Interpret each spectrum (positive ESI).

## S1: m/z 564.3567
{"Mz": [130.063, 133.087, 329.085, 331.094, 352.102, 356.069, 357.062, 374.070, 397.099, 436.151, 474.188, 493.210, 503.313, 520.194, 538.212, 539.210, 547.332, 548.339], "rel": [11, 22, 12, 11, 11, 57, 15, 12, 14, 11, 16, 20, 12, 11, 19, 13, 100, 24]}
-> Tentative composition C24H54NO13+. This scan alone may not settle the call. Much of the strong signal is not assigned to this ion. Retention time: 8.2 min.

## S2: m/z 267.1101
{"Mz": [95.041, 105.066, 110.056, 112.032, 115.055, 130.061, 131.060, 135.026, 146.065, 152.059, 154.085, 155.080, 159.091, 169.080, 173.107, 211.131, 248.067, 265.109], "rel": [27, 60, 22, 23, 25, 100, 42, 20, 33, 26, 24, 24, 46, 25, 29, 20, 20, 66], "assignment": ["", "", "C4H9NNaO+", "", "C9H7+", "C7H9NNa+", "C8H7N2+", "", "", "", "C8H12NO2+", "", "C10H11N2+", "", "C11H13N2+ (C3H3NaO2 lost)", "", "", ""]}
-> Ion C14H16N2NaO2+, likely [M+Na]+ of C14H16N2O2; structure open. This ion alone may not settle the call. Retention time: 8.3 min.

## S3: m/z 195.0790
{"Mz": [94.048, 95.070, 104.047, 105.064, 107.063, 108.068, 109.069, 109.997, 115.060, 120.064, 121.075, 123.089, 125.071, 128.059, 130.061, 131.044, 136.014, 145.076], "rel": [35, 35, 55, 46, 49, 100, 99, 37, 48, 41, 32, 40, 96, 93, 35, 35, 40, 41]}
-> By mass alone: 120.064 C4H10NO3+. No confident formula. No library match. Retention time: 8.4 min.

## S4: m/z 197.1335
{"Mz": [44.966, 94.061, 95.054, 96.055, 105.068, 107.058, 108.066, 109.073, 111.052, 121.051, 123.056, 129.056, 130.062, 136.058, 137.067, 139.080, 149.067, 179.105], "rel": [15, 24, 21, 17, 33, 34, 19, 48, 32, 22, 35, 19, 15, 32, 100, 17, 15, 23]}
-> No confident formula. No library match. Retention time: 8.5 min.

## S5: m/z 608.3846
{"Mz": [133.083, 265.095, 277.081, 278.125, 283.176, 308.109, 309.175, 323.143, 346.177, 353.213, 354.129, 371.209, 459.269, 483.131, 591.351, 592.363, 593.361, 608.384], "rel": [6, 11, 7, 8, 8, 6, 7, 8, 6, 9, 7, 6, 6, 6, 100, 33, 13, 52], "assignment": ["", "", "", "C11H20NO7+", "C12H27O7+", "C15H18NO6+", "", "", "", "", "", "", "", "", "C26H55O14+ (NH3 lost)", "", "", "precursor"]}
-> Tentatively HO-PEG13-OH, OCCOCCOCCOCCOCCOCCOCCOCCOCCOCCOCCOCCOCCO (C26H54O14, [M+NH4]+). This scan alone may not settle the call. Retention time: 8.6 min.
Possible structures for C26H54O14 [M+NH4]+ (probability): HO-PEG13-OH, OCCOCCOCCOCCOCCOCCOCCOCCOCCOCCOCCOCCOCCO: 0.70; none of these: 0.30

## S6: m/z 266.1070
{"Mz": [107.034, 108.041, 109.050, 125.003, 134.046, 135.048, 140.045, 149.999, 152.057, 182.052, 183.052, 248.096, 266.105], "rel": [47, 14, 25, 5, 100, 10, 9, 11, 4, 22, 4, 4, 64], "assignment": ["C4H3N4+", "", "C4H5N4+", "", "C5H4N5+", "", "", "C7H4NOS+", "C5H6N5O+", "", "", "C11H14N5S+ (H2O lost)", "precursor"]}
-> Tentative composition C11H16N5OS+. Retention time: 8.6 min.
Possible structures for C11H15N5OS [M+H]+ (probability): CSc1nc(NCC=C(C)CO)c2[nH]cnc2n1: 0.35; CSc1nc(NC(O)C=C(C)C)c2[nH]cnc2n1: 0.04; none of these: 0.61

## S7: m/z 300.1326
{"Mz": [103.055, 104.047, 106.065, 113.070, 120.075, 130.065, 132.041, 139.085, 267.111, 282.123, 283.128, 284.135, 300.134], "rel": [6, 9, 5, 7, 6, 29, 17, 6, 14, 97, 19, 8, 100], "assignment": ["C8H7+", "", "C7H8N+", "C5H9N2O+", "C3H10N3O2+", "C9H8N+", "C3H6N3O3+", "C7H11N2O+", "", "C16H16N3O2+ (H2O lost)", "", "", "precursor"]}
-> Ion C16H18N3O3+, likely [M+H]+ of C16H17N3O3; structure open. Retention time: 8.6 min.
Possible structures for C16H17N3O3 [M+H]+ (probability): O=C1C2CC3(O)c4ccccc4NC3N2C(=O)C2CCCN12: 0.22; O=C1NC(CC23OC2Nc2ccccc23)C(=O)N2CCCC12 (in silico): 0.06; CC12CCC(=O)N1C(Cc1c[nH]c3ccccc13)C(=O)N2O: 0.04; none of these: 0.68

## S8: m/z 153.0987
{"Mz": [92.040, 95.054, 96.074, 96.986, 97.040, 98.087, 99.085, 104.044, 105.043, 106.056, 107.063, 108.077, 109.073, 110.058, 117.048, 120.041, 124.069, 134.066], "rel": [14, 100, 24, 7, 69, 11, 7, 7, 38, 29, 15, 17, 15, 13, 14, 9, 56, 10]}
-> Precursor loses CH3NO to 108.077. No confident formula. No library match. Retention time: 8.7 min.

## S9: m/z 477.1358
{"Mz": [130.064, 282.058, 284.138, 297.075, 310.087, 312.056, 327.085, 338.081, 352.095, 357.094, 367.118, 381.096, 405.099, 411.108, 423.106, 441.125, 459.132, 475.197], "rel": [37, 19, 37, 15, 17, 22, 100, 24, 19, 42, 17, 83, 17, 29, 26, 50, 31, 17], "assignment": ["", "", "", "C17H13O5+", "", "", "C18H15O6+", "", "", "C19H17O7+", "", "C21H17O7+ (C2H8O4 lost)", "C23H17O7+ (H8O4 lost)", "C22H19O8+ (CH6O3 lost)", "C23H19O8+ (3 H2O lost)", "", "C23H23O10+ (H2O lost)", ""]}
-> Ion C23H25O11+, likely [M+H]+ of C23H24O11; structure open. Retention time: 8.7 min.

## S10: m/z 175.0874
{"Mz": [91.048, 102.045, 103.052, 104.053, 117.053, 118.065, 130.063, 131.070], "rel": [12, 23, 76, 5, 7, 36, 100, 8], "assignment": ["", "", "", "", "", "C8H8N+ (C2H3NO lost)", "C9H8N+ (CH3NO lost)", ""]}
-> Ion C10H11N2O+, likely [M+H]+ of C10H10N2O; structure open. Retention time: 8.8 min.
Possible structures for C10H10N2O [M+H]+ (probability): indole-3-acetamide, NC(=O)Cc1c[nH]c2ccccc12: 0.17; (NE)-N-[2-(1H-indol-3-yl)ethylidene]hydroxylamine, ON=CCc1c[nH]c2ccccc12: 0.05; none of these: 0.78

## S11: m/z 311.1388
{"Mz": [91.050, 103.052, 107.047, 108.055, 113.034, 114.044, 118.062, 119.052, 120.078, 136.074, 146.055, 283.147, 284.145, 311.139], "rel": [15, 34, 100, 6, 12, 23, 6, 16, 69, 21, 5, 38, 9, 68], "assignment": ["C2H7N2O2+", "C8H7+", "C7H7O+", "", "C4H5N2O2+", "", "", "", "", "C8H10NO+", "", "", "", "precursor"]}
-> [M+H]+ of C18H18N2O3; probably cyclo(L-Tyr-Phe), O=C1NC(Cc2ccc(O)cc2)C(=O)NC1Cc1ccccc1 or a near isomer. Likely class: Carboxylic acids and derivatives. Retention time: 8.8 min.
Possible structures for C18H18N2O3 [M+H]+ (probability): cyclo(L-Tyr-Phe), O=C1NC(Cc2ccc(O)cc2)C(=O)NC1Cc1ccccc1: 0.72; none of these: 0.28

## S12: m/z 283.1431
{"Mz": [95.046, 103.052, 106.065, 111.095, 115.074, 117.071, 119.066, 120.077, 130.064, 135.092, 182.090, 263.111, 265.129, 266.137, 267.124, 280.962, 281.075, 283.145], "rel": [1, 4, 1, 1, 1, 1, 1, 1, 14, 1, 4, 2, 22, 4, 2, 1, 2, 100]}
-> Tentative composition C17H19N2O2+. This scan alone may not settle the call. Retention time: 8.9 min.

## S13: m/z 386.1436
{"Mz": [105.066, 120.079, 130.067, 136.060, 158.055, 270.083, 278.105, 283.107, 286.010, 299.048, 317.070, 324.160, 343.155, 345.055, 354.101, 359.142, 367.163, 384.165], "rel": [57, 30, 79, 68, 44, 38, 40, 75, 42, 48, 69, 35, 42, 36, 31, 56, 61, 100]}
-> Tentative composition C18H20N5O5+. This scan alone may not settle the call. Retention time: 8.9 min.

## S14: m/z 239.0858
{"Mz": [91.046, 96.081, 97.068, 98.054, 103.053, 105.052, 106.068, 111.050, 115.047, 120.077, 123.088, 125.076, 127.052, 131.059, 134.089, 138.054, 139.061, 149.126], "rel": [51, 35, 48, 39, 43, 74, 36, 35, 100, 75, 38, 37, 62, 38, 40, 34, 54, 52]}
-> By mass alone: 96.081 C6H10N+. No confident formula. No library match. Retention time: 8.9 min.

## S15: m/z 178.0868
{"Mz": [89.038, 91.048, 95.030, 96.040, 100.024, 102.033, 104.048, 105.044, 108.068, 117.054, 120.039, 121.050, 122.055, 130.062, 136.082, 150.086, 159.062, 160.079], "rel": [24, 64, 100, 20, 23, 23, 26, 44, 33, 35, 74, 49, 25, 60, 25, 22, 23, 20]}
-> Tentative composition C10H12NO2+. Much of the strong signal is not assigned to this ion. Retention time: 8.9 min.

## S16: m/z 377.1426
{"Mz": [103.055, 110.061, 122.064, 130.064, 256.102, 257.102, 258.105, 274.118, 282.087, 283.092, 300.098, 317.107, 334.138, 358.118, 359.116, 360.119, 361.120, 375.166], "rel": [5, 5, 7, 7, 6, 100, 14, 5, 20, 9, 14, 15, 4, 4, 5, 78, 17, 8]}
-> Tentative formulas, best first: C15H22N4NaO6+ (score 0.23, explains 86%). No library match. Retention time: 9.0 min.

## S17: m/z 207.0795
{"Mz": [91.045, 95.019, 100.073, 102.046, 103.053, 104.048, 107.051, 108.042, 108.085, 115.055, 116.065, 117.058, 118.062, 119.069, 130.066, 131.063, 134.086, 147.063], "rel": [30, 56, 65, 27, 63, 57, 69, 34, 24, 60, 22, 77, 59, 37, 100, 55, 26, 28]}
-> By mass alone: 119.069 C5H11O3+. No confident formula. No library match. Retention time: 9.1 min.

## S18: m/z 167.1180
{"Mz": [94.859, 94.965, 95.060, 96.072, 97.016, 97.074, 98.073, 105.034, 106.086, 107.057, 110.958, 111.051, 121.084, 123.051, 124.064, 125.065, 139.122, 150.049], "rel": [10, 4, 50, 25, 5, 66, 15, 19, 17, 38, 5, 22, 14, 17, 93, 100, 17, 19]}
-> Tentative composition C9H15N2O+. This scan alone may not settle the call. Much of the strong signal is not assigned to this ion. Retention time: 9.1 min.

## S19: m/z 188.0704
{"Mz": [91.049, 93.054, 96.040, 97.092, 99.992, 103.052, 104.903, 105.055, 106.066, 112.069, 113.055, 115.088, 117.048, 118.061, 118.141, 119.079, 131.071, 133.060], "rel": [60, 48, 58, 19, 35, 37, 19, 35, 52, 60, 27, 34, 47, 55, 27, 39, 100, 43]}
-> By mass alone: 115.088 C5H11N2O+, 93.054 C3H9O3+. No confident formula. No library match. Retention time: 9.2 min.

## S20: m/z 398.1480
{"Mz": [134.043, 266.107, 267.105, 268.093, 269.077, 290.100, 300.124, 308.116, 336.182, 369.148, 371.155, 379.174, 380.140, 380.243, 381.121, 398.150], "rel": [6, 100, 24, 9, 4, 5, 5, 4, 4, 4, 5, 5, 6, 4, 5, 85], "assignment": ["", "C11H16N5OS+", "", "", "", "", "", "", "", "", "", "", "C16H22N5O4S+ (H2O lost)", "", "C16H21N4O5S+ (NH3 lost)", "precursor"]}
-> Ion C16H24N5O5S+, likely [M+H]+ of C16H23N5O5S; structure open. Likely class: Purine nucleosides. This scan alone may not settle the call. Retention time: 9.2 min.
Possible structures for C16H23N5O5S [M+H]+ (probability): 2-Methylthioribosyl-trans-zeatin, CSc1nc(NCC=C(C)CO)c2ncn(C3OC(CO)C(O)C3O)c2n1: 0.11; CSc1nc(NC(O)C=C(C)C)c2ncn(C3OC(CO)C(O)C3O)c2n1: 0.08; none of these: 0.81

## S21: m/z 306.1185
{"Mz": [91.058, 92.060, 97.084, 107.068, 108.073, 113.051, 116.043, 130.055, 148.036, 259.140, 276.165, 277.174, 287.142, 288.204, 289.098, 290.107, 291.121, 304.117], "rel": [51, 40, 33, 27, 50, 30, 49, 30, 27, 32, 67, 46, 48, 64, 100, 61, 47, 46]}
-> Ion formula C16H17N3NaO2+; adduct and structure open. This ion alone may not settle the call. Much of the strong signal is not assigned to this ion. Retention time: 9.3 min.

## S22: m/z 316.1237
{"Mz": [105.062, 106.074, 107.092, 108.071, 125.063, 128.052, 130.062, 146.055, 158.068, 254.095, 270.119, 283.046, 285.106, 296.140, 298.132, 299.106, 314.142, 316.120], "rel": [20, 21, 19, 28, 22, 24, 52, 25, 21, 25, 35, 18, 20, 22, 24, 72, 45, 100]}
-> Precursor loses CH2O2 to 270.119. No confident formula. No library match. Retention time: 9.3 min.

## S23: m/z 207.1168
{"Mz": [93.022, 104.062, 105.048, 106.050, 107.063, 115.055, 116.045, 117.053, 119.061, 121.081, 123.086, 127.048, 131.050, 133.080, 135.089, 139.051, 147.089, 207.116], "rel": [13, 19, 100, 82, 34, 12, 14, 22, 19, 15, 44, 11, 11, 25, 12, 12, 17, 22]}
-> No confident formula. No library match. Retention time: 9.4 min.

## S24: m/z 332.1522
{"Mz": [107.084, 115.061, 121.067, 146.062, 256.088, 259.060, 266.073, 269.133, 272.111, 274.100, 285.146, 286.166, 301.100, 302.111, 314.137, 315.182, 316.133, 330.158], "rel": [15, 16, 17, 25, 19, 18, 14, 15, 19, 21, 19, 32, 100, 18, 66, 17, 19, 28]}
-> Precursor loses H2O to 314.137. No confident formula. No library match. Retention time: 9.4 min.

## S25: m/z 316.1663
{"Mz": [94.065, 103.055, 104.051, 106.064, 108.047, 114.052, 120.077, 121.036, 125.063, 130.063, 270.152, 271.119, 288.169, 297.122, 298.154, 299.158, 300.162, 314.145], "rel": [8, 10, 9, 8, 9, 10, 8, 8, 8, 52, 18, 19, 23, 10, 100, 35, 10, 15], "assignment": ["C6H8N+", "C8H7+", "C7H6N+", "C7H8N+", "", "", "C3H10N3O2+", "", "", "C9H8N+", "", "", "C16H22N3O2+ (CO lost)", "", "C17H20N3O2+ (H2O lost)", "", "", ""]}
-> Tentative composition C17H22N3O3+. Retention time: 9.5 min.

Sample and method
Sample origin: Bacteria (unidentified marine isolate)
Acquired on: micrOTOF-Q II
Study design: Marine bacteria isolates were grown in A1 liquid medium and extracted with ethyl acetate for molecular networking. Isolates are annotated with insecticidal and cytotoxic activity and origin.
Sample metadata: method: C18 reverse phase, ESI positive, micrOTOF-Q II; material: bacterial culture extract; medium: A1 liquid medium; extract: ethyl acetate; insecticidal activity class: C
Project: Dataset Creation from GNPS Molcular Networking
